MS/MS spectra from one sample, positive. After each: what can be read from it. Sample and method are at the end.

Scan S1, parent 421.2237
341.2656:100[C18H38NaO4+ loss of SO3] 342.2690:42 341.3089:8 255.9768:7 371.1974:7 222.9839:7 274.2162:7 403.3264:7 316.8458:6 179.1602:6 343.2737:6 368.1495:6 387.7067:6 275.2230:6[C15H31O4+] 370.2081:6 291.1500:6 341.1260:5 341.3193:5
What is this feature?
C18H38NaO7S+; most likely C18H38O7S as [M+Na]+. No structure assigned. Likely class: Organic sulfuric acids and derivatives. This scan alone may not settle the call. Confidence 0.89. It comes off at 369 s.
Candidates for C18H38O7S [M+Na]+, with the chance of each: 2-[2-(2-dodecoxyethoxy)ethoxy]ethyl hydrogen sulfate, CCCCCCCCCCCCOCCOCCOCCOS(=O)(=O)O: 0.37 | something else: 0.63

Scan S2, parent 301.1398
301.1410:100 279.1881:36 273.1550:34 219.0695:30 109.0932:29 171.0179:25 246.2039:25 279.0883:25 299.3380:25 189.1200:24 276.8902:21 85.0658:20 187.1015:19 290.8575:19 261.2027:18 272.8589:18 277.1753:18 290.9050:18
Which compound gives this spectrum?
Best ion formula, uncertain: C16H22NaO4+. This scan alone may not settle the call. Much of the strong signal is not assigned to this ion. It comes off at 376 s.

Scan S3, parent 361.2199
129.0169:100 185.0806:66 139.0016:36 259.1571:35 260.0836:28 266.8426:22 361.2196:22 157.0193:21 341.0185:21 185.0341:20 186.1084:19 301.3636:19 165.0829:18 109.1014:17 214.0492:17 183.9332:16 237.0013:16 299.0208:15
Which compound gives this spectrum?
Likely Tributyl citrate, CCCCOC(=O)CC(O)(CC(=O)OCCCC)C(=O)OCCCC or a close isomer (C18H32O7, [M+H]+). It comes off at 378 s.

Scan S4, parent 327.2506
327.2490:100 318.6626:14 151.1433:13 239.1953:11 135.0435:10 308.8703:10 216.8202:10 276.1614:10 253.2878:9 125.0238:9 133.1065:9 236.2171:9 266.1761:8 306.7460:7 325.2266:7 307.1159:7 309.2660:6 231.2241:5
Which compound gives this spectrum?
Best ion formula, uncertain: C19H35O4+. This scan alone may not settle the call. It comes off at 379 s.

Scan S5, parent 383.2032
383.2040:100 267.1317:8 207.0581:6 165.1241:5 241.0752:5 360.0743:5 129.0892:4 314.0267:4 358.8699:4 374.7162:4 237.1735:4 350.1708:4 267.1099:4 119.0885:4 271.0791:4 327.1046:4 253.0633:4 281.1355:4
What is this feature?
Best ion formula, uncertain: C18H32NaO7+. It comes off at 379 s.

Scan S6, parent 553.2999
473.3437:100[C24H50NaO7+ loss of SO3] 474.3499:37 429.3144:16[C22H46NaO6+] 475.3414:16 155.1086:12[C9H15O2+] 141.0923:10[C8H13O2+] 430.3176:10 275.1931:10 290.2467:10 174.0945:9 222.1430:9 330.8612:9 268.9226:9 496.3218:9 294.9203:8 434.3530:8 117.0954:8 452.3832:8
Annotation?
Tentatively CCCCCCCCCCCCOCCOCCOCCOCCOCCOCCOS(=O)(=O)O or a related isomer (C24H50O10S, [M+Na]+). Likely class: Organic sulfuric acids and derivatives. This scan alone may not settle the call. Confidence 0.55. It comes off at 380 s.
Candidates for C24H50O10S [M+Na]+, with the chance of each: CCCCCCCCCCCCOCCOCCOCCOCCOCCOCCOS(=O)(=O)O: 0.55 | something else: 0.45

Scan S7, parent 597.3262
517.3668:100[C26H54NaO8+ loss of SO3] 518.3743:35 519.3810:19 115.1126:11[C7H15O+] 491.8109:11 507.1656:10 165.0882:9 473.3370:9 595.3828:9 271.1445:9 498.4134:8 438.2212:8 440.8306:8 375.8155:7 283.1118:7 357.2154:7[C15H33O9+] 437.1754:7 295.1972:6[C14H31O4S+]
Annotation?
Tentatively CCCCCCCCCCCCOCCOCCOCCOCCOCCOCCOCCOS(=O)(=O)O or a related isomer (C26H54O11S, [M+Na]+). Likely class: Organic sulfuric acids and derivatives. This scan alone may not settle the call. Confidence 0.66. It comes off at 382 s.
Candidates for C26H54O11S [M+Na]+, with the chance of each: CCCCCCCCCCCCOCCOCCOCCOCCOCCOCCOCCOS(=O)(=O)O: 0.66 | something else: 0.34

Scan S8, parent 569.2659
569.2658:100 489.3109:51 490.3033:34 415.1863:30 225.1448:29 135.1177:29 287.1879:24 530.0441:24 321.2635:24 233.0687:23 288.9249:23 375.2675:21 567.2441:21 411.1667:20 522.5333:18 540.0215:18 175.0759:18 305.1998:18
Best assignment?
Losses from the precursor: SO3 to 489.3109. Low-mass fragments fit 135.1177 C10H15+. It comes off at 383 s.

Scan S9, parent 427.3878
324.3265:100[C21H42NO+] 427.3894:36[C25H51N2O3+ precursor] 325.3269:24 326.3360:6 277.1024:6 425.1862:5 208.1527:5 250.1884:5 404.1501:5 369.2580:5 356.2223:4 324.2871:4[C20H38NO2+] 232.9689:4 337.0806:4 384.0797:4 407.1664:4 425.2614:4 326.1470:4
What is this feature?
Tentatively carboxymethyl-dimethyl-[3-(octadecanoylamino)propyl]azanium, CCCCCCCCCCCCCCCCCC(=O)NCCC[N+](C)(C)CC(=O)[O-] or a related isomer (C25H50N2O3, [M+H]+). This scan alone may not settle the call. Confidence 0.55. It comes off at 386 s.
Candidates for C25H50N2O3 [M+H]+, with the chance of each: carboxymethyl-dimethyl-[3-(octadecanoylamino)propyl]azanium, CCCCCCCCCCCCCCCCCC(=O)NCCC[N+](C)(C)CC(=O)[O-]: 0.55 | CC(C)CCCCCCCCCCCCCCC(=O)NCCC[N+](C)(C)CC(=O)[O-]: 0.04 | something else: 0.41

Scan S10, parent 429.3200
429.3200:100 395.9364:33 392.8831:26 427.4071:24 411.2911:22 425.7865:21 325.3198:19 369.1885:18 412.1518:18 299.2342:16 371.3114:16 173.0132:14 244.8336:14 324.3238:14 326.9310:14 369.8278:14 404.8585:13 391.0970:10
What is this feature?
Best ion formula, uncertain: C22H46NaO6+. This ion alone may not settle the call. Much of the strong signal is not assigned to this ion. It comes off at 394 s.

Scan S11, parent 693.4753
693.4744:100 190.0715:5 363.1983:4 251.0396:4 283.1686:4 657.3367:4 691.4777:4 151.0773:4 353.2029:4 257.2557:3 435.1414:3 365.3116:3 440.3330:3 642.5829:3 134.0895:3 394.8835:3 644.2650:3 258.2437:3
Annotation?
Best ion formula, uncertain: C34H70NaO12+. This ion alone may not settle the call. It comes off at 395 s.

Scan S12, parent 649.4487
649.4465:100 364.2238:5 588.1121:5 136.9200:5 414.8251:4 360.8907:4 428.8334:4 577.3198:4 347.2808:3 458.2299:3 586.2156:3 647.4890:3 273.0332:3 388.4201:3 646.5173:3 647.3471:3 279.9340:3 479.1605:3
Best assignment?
Best ion formula, uncertain: C32H66NaO11+. This ion alone may not settle the call. It comes off at 395 s.

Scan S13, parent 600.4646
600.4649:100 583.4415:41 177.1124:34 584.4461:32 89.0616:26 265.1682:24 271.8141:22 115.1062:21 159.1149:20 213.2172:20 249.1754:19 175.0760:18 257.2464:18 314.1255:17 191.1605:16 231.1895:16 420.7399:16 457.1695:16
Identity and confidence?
Best ion formula, uncertain: C30H66NO10+. It comes off at 396 s.

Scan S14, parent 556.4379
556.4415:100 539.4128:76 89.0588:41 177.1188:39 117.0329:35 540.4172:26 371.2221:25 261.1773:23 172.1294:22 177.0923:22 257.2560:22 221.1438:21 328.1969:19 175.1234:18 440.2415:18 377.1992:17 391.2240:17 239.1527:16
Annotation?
Ion formula C28H62NO9+; adduct and structure open. This scan alone may not settle the call. It comes off at 397 s.

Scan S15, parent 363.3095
363.3123:100[C20H43O5+ precursor] 195.1246:91[C8H19O5+] 89.0599:57 133.0864:57 151.0987:34 196.1255:29 177.1128:28 107.0716:27[C4H11O3+] 97.1015:26[C7H13+] 127.1417:26 85.1026:21[C6H13+] 351.1590:20 257.2471:20[C16H33O2+] 282.2461:19 99.1174:18[C7H15+] 99.0936:17 351.8199:16 178.1619:15
What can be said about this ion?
Tentatively 3,6,9,12-Tetraoxatetracosan-1-ol, CCCCCCCCCCCCOCCOCCOCCOCCO or a related isomer (C20H42O5, [M+H]+). Likely class: Organooxygen compounds. Confidence 0.58. It comes off at 400 s.
Candidates for C20H42O5 [M+H]+, with the chance of each: 3,6,9,12-Tetraoxatetracosan-1-ol, CCCCCCCCCCCCOCCOCCOCCOCCO: 0.21 | 2-[2-[2-[2-(4-methylundecoxy)ethoxy]ethoxy]ethoxy]ethanol, CCCCCCCC(C)CCCOCCOCCOCCOCCO: 0.10 | 2-[2-[2-[2-(3-ethyldecoxy)ethoxy]ethoxy]ethoxy]ethanol, CCCCCCCC(CC)CCOCCOCCOCCOCCO: 0.04 | 2-[2-[2-[2-(3-methylundecoxy)ethoxy]ethoxy]ethoxy]ethanol, CCCCCCCCC(C)CCOCCOCCOCCOCCO: 0.03 | 2-[2-[2-[2-(2-methylundecoxy)ethoxy]ethoxy]ethoxy]ethanol, CCCCCCCCCC(C)COCCOCCOCCOCCO: 0.03 | something else: 0.59

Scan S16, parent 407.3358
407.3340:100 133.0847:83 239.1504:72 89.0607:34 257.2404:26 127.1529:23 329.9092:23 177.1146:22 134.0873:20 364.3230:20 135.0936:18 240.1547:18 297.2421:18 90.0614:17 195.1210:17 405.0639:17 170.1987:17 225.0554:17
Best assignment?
C22H47O6+; most likely C22H46O6 as [M+H]+. No structure assigned. It comes off at 400 s.

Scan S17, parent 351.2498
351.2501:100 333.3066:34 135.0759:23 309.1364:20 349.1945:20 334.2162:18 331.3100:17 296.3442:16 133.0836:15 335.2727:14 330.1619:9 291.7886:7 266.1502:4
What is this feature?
Ion formula C19H36NaO4+; adduct and structure open. This ion alone may not settle the call. Much of the strong signal is not assigned to this ion. It comes off at 404 s.

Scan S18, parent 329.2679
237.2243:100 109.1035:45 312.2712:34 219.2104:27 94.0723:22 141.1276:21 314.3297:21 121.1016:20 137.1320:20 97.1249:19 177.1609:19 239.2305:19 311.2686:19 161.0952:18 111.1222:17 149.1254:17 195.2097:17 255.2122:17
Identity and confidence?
Best ion formula, uncertain: C19H37O4+. Much of the strong signal is not assigned to this ion. It comes off at 406 s.

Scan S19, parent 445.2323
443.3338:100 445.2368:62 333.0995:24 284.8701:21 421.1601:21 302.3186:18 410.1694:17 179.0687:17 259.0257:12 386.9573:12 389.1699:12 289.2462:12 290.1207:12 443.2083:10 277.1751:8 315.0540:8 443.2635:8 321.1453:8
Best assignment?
Best ion formula, uncertain: C20H39NaO7P+. This scan alone may not settle the call. Much of the strong signal is not assigned to this ion. It comes off at 406 s.

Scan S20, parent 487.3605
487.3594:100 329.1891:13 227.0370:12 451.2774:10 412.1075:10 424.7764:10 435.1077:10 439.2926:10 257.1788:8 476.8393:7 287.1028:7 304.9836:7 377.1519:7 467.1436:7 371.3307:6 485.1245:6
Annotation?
Ion formula C25H52NaO7+; adduct and structure open. This ion alone may not settle the call. It comes off at 407 s.

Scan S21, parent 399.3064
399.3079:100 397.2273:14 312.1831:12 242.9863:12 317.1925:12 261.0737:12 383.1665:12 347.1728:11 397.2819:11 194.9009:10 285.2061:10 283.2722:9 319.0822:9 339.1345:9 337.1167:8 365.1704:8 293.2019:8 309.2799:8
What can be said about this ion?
Best ion formula, uncertain: C21H44NaO5+. This ion alone may not settle the call. It comes off at 407 s.

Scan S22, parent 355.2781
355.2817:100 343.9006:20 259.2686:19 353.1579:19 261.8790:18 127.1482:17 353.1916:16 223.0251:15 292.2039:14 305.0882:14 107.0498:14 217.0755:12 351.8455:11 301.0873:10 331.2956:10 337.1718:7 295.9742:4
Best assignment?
Best ion formula, uncertain: C19H40NaO4+. This ion alone may not settle the call. Much of the strong signal is not assigned to this ion. It comes off at 409 s.

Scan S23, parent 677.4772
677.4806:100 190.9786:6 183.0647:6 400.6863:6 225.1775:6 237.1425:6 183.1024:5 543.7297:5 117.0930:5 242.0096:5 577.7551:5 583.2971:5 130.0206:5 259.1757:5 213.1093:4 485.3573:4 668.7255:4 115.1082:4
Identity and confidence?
Ion formula C34H70NaO11+; adduct and structure open. This ion alone may not settle the call. It comes off at 410 s.

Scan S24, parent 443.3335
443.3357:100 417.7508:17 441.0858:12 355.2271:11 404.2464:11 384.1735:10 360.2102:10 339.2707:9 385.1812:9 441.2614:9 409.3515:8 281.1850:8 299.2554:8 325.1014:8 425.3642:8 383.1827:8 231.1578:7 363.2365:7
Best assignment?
Best ion formula, uncertain: C23H48NaO6+. This ion alone may not settle the call. It comes off at 413 s.

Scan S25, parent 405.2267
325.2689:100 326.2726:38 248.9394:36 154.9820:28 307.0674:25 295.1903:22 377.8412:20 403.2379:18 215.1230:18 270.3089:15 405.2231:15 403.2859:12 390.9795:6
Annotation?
Best ion formula, uncertain: C18H38NaO6S+. This scan alone may not settle the call. Much of the strong signal is not assigned to this ion. It comes off at 414 s.

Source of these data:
Organism or sample type: Homo sapiens
Acquired on: maXis
Preparation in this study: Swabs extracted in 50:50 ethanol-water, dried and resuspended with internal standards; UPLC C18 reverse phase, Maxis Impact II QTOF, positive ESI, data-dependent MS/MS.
Clinical group: healthy
Time: Week 6
Method: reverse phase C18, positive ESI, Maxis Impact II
Material: skin swab, lower back
Title: Lululemon clothes study
